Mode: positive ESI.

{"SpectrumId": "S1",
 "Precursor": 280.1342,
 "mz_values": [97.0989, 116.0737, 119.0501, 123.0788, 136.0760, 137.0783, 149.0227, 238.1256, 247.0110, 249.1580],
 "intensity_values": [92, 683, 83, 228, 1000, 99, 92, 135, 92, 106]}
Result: No confident formula. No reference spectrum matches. RT 91 s.

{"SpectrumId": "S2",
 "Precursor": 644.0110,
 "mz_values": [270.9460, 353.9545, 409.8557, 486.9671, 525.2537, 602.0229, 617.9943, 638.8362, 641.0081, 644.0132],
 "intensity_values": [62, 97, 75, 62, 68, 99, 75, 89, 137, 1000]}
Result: Best ion formula, uncertain: C21H20BrN9NaO5S2+. RT 106 s.

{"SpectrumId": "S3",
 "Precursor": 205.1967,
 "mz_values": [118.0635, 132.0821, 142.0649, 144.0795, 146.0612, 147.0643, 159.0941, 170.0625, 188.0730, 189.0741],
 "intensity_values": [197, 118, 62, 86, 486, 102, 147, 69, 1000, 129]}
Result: No confident formula. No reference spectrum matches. RT 108 s.

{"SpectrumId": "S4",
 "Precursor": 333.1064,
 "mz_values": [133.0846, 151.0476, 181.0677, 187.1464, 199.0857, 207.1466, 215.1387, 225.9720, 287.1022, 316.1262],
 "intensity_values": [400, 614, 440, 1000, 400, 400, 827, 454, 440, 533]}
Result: Best ion formula, uncertain: C14H18N2NaO6+. Another ion of the same compound would help confirm this. RT 140 s.

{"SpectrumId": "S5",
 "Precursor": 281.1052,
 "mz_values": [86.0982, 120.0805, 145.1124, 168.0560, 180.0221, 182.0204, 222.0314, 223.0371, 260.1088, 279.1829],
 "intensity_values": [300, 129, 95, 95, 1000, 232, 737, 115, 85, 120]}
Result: Best ion formula, uncertain: C14H18ClN2O2+. RT 167 s.

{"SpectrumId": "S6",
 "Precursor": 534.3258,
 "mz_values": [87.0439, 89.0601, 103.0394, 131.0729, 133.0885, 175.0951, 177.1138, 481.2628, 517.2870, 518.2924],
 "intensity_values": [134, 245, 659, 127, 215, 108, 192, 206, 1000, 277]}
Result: Low-mass fragments fit 103.0394 C4H7O3+, 89.0601 C4H9O2+, 87.0439 C4H7O2+. Often a marker: 89.0601 (polyethylene glycol unit); isomers are possible. No confident formula. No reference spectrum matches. RT 173 s.

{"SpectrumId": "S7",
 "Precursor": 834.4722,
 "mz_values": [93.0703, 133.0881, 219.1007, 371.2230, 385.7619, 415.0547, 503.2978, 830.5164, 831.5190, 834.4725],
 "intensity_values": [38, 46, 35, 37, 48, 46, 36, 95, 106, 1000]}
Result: Low-mass fragments fit 93.0703 C7H9+. No confident formula. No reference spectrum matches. RT 199 s.

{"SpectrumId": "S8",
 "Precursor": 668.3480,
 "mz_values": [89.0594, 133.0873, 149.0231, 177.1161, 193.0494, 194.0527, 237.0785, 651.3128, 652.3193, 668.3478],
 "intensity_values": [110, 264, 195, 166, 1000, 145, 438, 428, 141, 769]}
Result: Best ion formula, uncertain: C30H54NO15+. This scan alone may not settle the call. RT 221 s.
Fragment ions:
m/z 668.3478 C30H54NO15+ (precursor)
m/z 652.3193 C29H50NO15+ (CH4 lost)
m/z 237.0785 C15H11NO2+•
m/z 193.0494 C10H9O4+
m/z 177.1161 C11H15NO+•
m/z 149.0231 C8H5O3+
m/z 133.0873 C6H13O3+
m/z 89.0594 C4H9O2+

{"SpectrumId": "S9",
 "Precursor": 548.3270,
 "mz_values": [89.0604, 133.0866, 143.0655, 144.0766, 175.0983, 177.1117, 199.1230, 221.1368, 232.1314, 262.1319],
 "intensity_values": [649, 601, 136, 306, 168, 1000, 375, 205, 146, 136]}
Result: Best ion formula, uncertain: C23H50NO13+. This scan alone may not settle the call. RT 233 s.

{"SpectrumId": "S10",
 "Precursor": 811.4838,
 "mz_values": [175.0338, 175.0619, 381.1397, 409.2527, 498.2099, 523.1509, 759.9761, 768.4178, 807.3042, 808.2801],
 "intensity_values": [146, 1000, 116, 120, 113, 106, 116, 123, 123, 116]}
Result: Best ion formula, uncertain: C43H71O14+. Some main peaks are unassigned, so the spectrum may be mixed. RT 285 s.

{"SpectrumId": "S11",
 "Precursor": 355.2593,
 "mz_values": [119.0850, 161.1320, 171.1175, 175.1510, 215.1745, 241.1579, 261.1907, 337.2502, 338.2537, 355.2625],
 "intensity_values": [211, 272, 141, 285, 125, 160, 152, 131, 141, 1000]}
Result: Neutral losses: H2O to 337.2502. No confident formula. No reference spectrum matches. RT 302 s.

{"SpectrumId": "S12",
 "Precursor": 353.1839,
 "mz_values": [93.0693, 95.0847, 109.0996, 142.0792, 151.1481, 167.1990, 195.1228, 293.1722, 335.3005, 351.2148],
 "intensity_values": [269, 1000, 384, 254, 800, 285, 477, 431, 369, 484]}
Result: Low-mass fragments fit 151.1481 C11H19+. No confident formula. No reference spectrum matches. RT 350 s.

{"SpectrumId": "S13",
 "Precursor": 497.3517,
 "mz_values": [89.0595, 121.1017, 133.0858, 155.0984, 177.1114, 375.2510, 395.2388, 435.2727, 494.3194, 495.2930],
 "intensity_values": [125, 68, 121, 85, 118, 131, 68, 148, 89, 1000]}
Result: Low-mass fragments fit 121.1017 C9H13+, 89.0595 C4H9O2+. No confident formula. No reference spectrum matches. RT 404 s.

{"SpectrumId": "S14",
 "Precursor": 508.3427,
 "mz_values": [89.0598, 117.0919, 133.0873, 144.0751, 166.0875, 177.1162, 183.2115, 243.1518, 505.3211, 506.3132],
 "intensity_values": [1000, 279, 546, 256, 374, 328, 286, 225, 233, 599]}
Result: Low-mass fragments fit 166.0875 C9H12NO2+, 117.0919 C6H13O2+, 89.0598 C4H9O2+. Often a marker: 89.0598 (polyethylene glycol unit); isomers are possible. No confident formula. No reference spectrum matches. RT 405 s.

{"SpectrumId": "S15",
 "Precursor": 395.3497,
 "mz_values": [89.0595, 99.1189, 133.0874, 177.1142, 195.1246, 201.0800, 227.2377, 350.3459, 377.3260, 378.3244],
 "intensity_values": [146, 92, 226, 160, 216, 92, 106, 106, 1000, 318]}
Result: Neutral losses: NH3 to 378.3244. Low-mass fragments fit 89.0595 C4H9O2+. No confident formula. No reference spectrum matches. RT 422 s.

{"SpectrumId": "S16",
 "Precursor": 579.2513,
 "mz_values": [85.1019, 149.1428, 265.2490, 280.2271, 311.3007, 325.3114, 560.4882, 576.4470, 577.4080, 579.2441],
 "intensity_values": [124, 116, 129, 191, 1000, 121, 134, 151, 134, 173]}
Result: Low-mass fragments fit 85.1019 C6H13+. No confident formula. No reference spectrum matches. RT 530 s.

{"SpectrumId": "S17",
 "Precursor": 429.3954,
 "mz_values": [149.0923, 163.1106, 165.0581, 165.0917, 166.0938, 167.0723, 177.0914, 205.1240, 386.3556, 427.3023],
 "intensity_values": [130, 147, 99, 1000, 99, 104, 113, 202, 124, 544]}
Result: Best ion formula, uncertain: C26H53O4+. RT 568 s.

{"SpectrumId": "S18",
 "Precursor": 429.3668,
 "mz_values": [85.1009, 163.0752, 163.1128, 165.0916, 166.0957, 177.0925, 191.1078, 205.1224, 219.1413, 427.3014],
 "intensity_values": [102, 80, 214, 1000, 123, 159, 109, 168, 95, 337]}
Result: Low-mass fragments fit 163.1128 C11H15O+, 85.1009 C6H13+. No confident formula. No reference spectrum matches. RT 585 s.

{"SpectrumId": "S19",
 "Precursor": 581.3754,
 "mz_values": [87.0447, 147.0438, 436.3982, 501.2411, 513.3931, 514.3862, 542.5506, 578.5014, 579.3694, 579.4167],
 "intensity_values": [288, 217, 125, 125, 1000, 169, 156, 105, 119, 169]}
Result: Low-mass fragments fit 87.0447 C4H7O2+. No confident formula. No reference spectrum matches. RT 610 s.

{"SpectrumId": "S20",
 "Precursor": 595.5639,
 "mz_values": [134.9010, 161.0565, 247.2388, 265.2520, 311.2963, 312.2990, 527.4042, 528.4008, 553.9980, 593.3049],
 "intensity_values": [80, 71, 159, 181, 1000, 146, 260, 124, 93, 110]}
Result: The ion is C38H75O4+. This scan alone may not settle the call. RT 627 s.
Fragment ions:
m/z 311.2963 C20H39O2+

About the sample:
Species: Homo sapiens
MS platform: maXis
Study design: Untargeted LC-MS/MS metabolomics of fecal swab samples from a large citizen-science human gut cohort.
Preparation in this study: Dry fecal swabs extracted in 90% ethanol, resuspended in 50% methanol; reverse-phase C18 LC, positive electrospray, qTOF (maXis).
Clinical group: healthy
Material: feces
Extract: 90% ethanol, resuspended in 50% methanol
Study: AmericanGut3K dataset
